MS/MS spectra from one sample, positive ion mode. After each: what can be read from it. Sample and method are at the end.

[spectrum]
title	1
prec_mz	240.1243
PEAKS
[126.056,100] "C6H8NO2+"
[240.123,32] "C12H18NO4+ (precursor)"
[105.035,14] "C7H5O+"
[95.050,7] "C6H7O+"
[111.034,6]
[163.075,5] "C10H11O2+"
[149.098,4] "C10H13O+"
[127.060,4]
[99.045,4]
[79.058,3]
-> C12H18NO4+; most likely C12H17NO4 as [M+H]+. No structure assigned. tR 2.8 min.

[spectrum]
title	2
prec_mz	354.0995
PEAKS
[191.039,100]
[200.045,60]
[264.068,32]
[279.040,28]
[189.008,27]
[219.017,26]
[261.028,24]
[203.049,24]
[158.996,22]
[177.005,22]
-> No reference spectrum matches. No formula scored well. tR 0.3 min.

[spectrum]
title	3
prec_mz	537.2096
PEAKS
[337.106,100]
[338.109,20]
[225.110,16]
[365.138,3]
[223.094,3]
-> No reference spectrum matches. Formula candidates: C25H33N2O11+ (100% of fragment height). tR 1.6 min.

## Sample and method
Organism: Homo sapiens
MS platform: maXis
Preparation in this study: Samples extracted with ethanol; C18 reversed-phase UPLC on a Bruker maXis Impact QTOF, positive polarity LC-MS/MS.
Run details: method: C18 RP-UPLC maXis Impact positive mode; material: feces; clinical group: healthy late preterm infant
Repository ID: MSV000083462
